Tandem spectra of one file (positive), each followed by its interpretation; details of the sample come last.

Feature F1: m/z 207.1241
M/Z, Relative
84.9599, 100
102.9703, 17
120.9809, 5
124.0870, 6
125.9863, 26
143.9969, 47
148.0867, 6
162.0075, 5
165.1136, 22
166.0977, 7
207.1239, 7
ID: Ion formula C10H15N4O+; adduct and structure open. This scan alone may not settle the call. Some main peaks are unassigned, so the spectrum may be mixed. Elutes at 262 s.

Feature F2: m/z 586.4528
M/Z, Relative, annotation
57.0704, 23, C4H9+
71.0858, 22, C5H11+
73.0651, 9, C4H9O+
85.1013, 19, C6H13+
89.0598, 100, C4H9O2+
90.0630, 5, 
117.0908, 7, C6H13O2+
133.0859, 50, C6H13O3+
177.1127, 14, C8H17O4+
ID: Tentatively CCCCCCCCCCCOCCOCCOCCOCCOCCOCCOCCOCCOCCO or a related isomer (C29H60O10, [M+NH4]+). Class: Organooxygen compounds. Elutes at 262 s.
Candidates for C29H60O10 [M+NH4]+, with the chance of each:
  CCCCCCCCCCCOCCOCCOCCOCCOCCOCCOCCOCCOCCO 61%
  not listed 39%

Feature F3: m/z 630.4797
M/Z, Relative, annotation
57.0704, 25, C4H9+
71.0857, 21, C5H11+
73.0651, 5, C4H9O+
85.1014, 15, C6H13+
87.0441, 5, C4H7O2+
89.0598, 100, C4H9O2+
117.0910, 5, C6H13O2+
133.0859, 54, C6H13O3+
177.1126, 13, C8H17O4+
ID: Tentatively CCCCCCCCCCCOCCOCCOCCOCCOCCOCCOCCOCCOCCOCCO or a related isomer (C31H64O11, [M+NH4]+). Class: Organooxygen compounds. Elutes at 262 s.
Candidates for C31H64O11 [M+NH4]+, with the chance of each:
  CCCCCCCCCCCOCCOCCOCCOCCOCCOCCOCCOCCOCCOCCO 60%
  not listed 40%

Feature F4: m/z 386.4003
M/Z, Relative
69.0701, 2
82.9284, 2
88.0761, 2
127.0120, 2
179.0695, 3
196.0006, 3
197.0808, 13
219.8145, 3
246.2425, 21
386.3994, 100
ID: Best ion formula, uncertain: C24H52NO2+. Elutes at 264 s.

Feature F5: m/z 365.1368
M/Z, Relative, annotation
57.0704, 25, C4H9+
71.0856, 17, C5H11+
85.1012, 17, C6H13+
89.0598, 100, 
107.0707, 4, C4H11O3+
133.0859, 44, 
151.0974, 10, C6H15O4+
177.1132, 11, 
195.1227, 79, 
349.2944, 16, 
365.1361, 88, precursor
ID: Best ion formula, uncertain: C20H22NaO5+. Elutes at 264 s.

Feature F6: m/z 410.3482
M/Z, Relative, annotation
57.0704, 20, C4H9+
71.0859, 17, C5H11+
80.9480, 7, 
85.1013, 17, C6H13+
89.0598, 100, 
90.0632, 4, 
90.9767, 5, 
99.1167, 5, C7H15+
133.0860, 62, 
177.1122, 10, 
195.1227, 4, C8H19O5+
239.1488, 40, C10H23O6+
393.3221, 17, C21H45O6+
394.3256, 4, 
ID: Tentatively 2-[2-[2-[2-(2-undecoxyethoxy)ethoxy]ethoxy]ethoxy]ethanol, CCCCCCCCCCCOCCOCCOCCOCCOCCO or a related isomer (C21H44O6, [M+NH4]+). Class: Organooxygen compounds. Elutes at 265 s.
Candidates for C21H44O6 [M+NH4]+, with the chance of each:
  2-[2-[2-[2-(2-undecoxyethoxy)ethoxy]ethoxy]ethoxy]ethanol, CCCCCCCCCCCOCCOCCOCCOCCOCCO 65%
  CC(C)CCCCCCCCOCCOCCOCCOCCOCCO 5%
  not listed 30%

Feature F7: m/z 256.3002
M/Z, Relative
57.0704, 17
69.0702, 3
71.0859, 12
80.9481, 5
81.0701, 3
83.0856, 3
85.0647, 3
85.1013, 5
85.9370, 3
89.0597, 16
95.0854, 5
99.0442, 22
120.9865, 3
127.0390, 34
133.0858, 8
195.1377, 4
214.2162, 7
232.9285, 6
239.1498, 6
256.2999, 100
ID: Best ion formula, uncertain: C17H38N+. Elutes at 265 s.

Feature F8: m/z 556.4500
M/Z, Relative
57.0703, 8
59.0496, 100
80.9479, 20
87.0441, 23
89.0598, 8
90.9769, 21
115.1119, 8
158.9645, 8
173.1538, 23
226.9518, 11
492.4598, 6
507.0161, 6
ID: Low-mass fragments fit 115.1119 C7H15O+, 89.0598 C4H9O2+, 87.0441 C4H7O2+, 59.0496 C3H7O+, 57.0703 C4H9+. Elutes at 265 s.

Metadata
MS platform: Q Exactive
Study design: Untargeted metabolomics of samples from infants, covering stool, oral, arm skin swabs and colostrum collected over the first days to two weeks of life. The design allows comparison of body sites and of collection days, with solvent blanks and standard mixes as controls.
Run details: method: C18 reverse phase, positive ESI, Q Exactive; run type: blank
Tags: SEED, untargeted metabolomics, fecal
